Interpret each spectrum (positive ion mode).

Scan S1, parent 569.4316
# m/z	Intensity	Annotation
107.0845	31.2	C8H11+
109.1004	24.5	C8H13+
119.0852	59.1	C9H11+
121.1004	68.5
123.1155	25.3	C9H15+
133.0997	56.1
135.1164	61.0
142.0959	23.5
145.1002	75.3	C11H13+
147.1162	33.0
157.1004	45.6	C12H13+
159.1174	42.8
161.1322	23.2
171.1149	30.8	C13H15+
173.1314	31.6	C13H17+
175.1482	62.0
185.1296	23.7
187.1474	24.1	C14H19+
197.1323	35.3
201.1633	27.1	C15H21+
209.1303	25.6	C16H17+
211.1449	33.9
219.1710	22.2
223.1460	31.0	C17H19+
259.2067	24.7
430.3222	26.2
551.4199	26.2	C40H55O+ loss of H2O
569.4279	100.0	C40H57O2+ precursor
Best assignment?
[M+H]+ of C40H56O2; a weak lead is Zeaxanthin, CC(C=CC=C(C)C=CC1=C(C)CC(O)CC1(C)C)=CC=CC=C(C)C=CC=C(C)C=CC1=C(C)CC(O)CC1(C)C or something close to it. Likely class: Prenol lipids. RT = 880 s.
Ranked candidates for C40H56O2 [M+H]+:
- Zeaxanthin, CC(C=CC=C(C)C=CC1=C(C)CC(O)CC1(C)C)=CC=CC=C(C)C=CC=C(C)C=CC1=C(C)CC(O)CC1(C)C (0.48)
- something else (0.52)

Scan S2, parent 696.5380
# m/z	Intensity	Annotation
81.0698	16.9	C6H9+
83.0886	11.4
95.0884	20.2
97.1037	11.9
107.0850	22.3	C8H11+
109.0994	16.8	C8H13+
119.0854	17.1	C9H11+
121.1016	14.6
127.0783	11.6
131.0664	19.8
149.1306	27.5
151.1128	13.6
165.1237	27.9
175.1085	13.4
187.1501	11.4
203.1228	12.6
233.2226	12.4
262.2511	100.0	C18H32N+
263.2544	11.5
267.1637	15.2
275.1976	24.9	C18H27O2+
335.2572	16.9	C21H35O3+
337.2758	60.4
504.4744	15.2	C33H62NO2+
516.4755	70.8	C34H62NO2+
531.4064	13.9
534.4927	15.6
696.5380	92.4	C40H74NO8+ precursor
Annotation?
Ion formula probably C40H74NO8+. RT = 880 s

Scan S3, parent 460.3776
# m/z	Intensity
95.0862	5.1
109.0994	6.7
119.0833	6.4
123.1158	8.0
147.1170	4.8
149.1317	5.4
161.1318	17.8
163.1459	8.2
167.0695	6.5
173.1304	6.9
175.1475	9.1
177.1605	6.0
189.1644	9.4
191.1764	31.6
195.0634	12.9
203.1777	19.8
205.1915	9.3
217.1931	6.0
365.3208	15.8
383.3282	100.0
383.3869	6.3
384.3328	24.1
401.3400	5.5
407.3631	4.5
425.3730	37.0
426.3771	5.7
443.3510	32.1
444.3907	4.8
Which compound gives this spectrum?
Fragments with one fitting formula: 173.1304 C13H17+, 123.1158 C9H15+. No formula scored well. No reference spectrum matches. RT = 881 s

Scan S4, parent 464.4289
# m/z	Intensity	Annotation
85.1005	2.1
89.0592	13.7
97.1008	2.0
99.1141	1.6
107.0689	2.2
111.1179	2.4
113.1313	1.8
123.1149	1.7
125.1325	1.7
133.0845	17.3
151.0939	2.7
155.1795	2.2
177.1103	6.5
177.1636	2.3
189.1614	3.9
191.1793	2.5
195.1219	31.0	C8H19O5+
227.1751	1.7
241.1968	1.5
341.3362	1.8
405.3476	30.6
406.3518	1.7
429.3646	1.5
445.3679	1.8
447.3426	3.4
447.4012	100.0	C26H55O5+ loss of NH3
448.4052	18.5
464.4303	5.6	C26H58NO5+ precursor
What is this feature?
[M+NH4]+ of C26H54O5; a weak lead is 2-[2-[2-(2-octadecoxyethoxy)ethoxy]ethoxy]ethanol, CCCCCCCCCCCCCCCCCCOCCOCCOCCOCCO or something close to it. Likely class: Organooxygen compounds. RT = 884 s.
Ranked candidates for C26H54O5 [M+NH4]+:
- 2-[2-[2-(2-octadecoxyethoxy)ethoxy]ethoxy]ethanol, CCCCCCCCCCCCCCCCCCOCCOCCOCCOCCO (0.53)
- something else (0.47)

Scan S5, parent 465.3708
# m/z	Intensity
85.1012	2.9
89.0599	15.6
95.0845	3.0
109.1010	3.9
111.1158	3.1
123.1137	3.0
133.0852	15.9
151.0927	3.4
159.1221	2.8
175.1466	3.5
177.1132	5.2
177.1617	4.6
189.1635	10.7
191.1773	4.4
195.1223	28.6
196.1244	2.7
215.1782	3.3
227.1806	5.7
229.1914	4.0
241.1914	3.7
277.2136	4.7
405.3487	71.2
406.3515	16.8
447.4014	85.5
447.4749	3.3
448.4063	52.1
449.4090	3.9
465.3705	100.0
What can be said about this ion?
Composition C32H49O2+; not identified further. This ion alone may not settle the call. Much of the strong signal is not assigned to this ion. RT = 886 s

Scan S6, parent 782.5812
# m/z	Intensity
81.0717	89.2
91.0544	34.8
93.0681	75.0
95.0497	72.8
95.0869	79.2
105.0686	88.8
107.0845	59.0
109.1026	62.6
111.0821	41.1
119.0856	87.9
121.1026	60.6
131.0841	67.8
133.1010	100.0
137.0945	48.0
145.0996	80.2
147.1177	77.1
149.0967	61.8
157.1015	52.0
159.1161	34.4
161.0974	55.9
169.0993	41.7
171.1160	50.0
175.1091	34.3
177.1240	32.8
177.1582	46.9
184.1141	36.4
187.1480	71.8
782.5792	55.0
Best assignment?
Fragments with one fitting formula: 171.1160 C13H15+, 169.0993 C13H13+, 159.1161 C12H15+, 145.0996 C11H13+, 131.0841 C10H11+, 107.0845 C8H11+, 105.0686 C8H9+, 91.0544 C7H7+. No formula scored well. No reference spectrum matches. RT = 886 s

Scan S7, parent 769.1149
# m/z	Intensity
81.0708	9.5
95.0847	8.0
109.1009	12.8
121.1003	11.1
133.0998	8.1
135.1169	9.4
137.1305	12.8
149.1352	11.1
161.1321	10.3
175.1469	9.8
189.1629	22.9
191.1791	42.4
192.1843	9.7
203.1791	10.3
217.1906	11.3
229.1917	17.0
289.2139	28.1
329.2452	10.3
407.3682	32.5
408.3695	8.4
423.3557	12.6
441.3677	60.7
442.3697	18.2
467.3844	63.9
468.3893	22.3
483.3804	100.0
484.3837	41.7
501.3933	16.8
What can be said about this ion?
Fragments with one fitting formula: 109.1009 C8H13+, 95.0847 C7H11+. No formula scored well. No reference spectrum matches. RT = 888 s

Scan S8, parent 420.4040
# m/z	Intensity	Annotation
71.0875	2.8
85.1017	4.1
87.0449	1.0
89.0592	32.1
90.0604	1.1
97.0994	2.6
107.0700	2.8
111.1192	1.1
113.1343	1.3
127.1484	1.5
133.0859	20.7
134.0899	1.0
141.1653	1.1
151.0958	100.0	C6H15O4+
152.0992	4.8
169.1938	2.7
183.2061	1.2
191.1736	1.4
217.1581	3.8
253.2823	1.7
297.3169	1.2
341.3397	3.0
403.3752	88.2	C24H51O4+ loss of NH3
404.3760	21.2
420.4008	1.6	C24H54NO4+ precursor
What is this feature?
[M+NH4]+ of C24H50O4; a weak lead is 2-[2-(2-octadecoxyethoxy)ethoxy]ethanol, CCCCCCCCCCCCCCCCCCOCCOCCOCCO or something close to it. RT = 888 s.
Ranked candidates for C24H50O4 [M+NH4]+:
- 2-[2-(2-octadecoxyethoxy)ethoxy]ethanol, CCCCCCCCCCCCCCCCCCOCCOCCOCCO (0.51)
- CC(C)CCCCCCCCCCCCCCCOCCOCCOCCO (in silico) (0.03)
- something else (0.46)

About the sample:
Source: Euphorbia lagascae
Acquired on: maXis
This injection: material: whole plant, pooled specimens; setting: botanical garden greenhouse; method: LC-MS/MS reverse phase C18, ESI positive, qTOF maXis II; extract: ethyl acetate then acetonitrile
Dataset: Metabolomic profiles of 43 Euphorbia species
Keywords: Euphorbia, LC-MS
Repository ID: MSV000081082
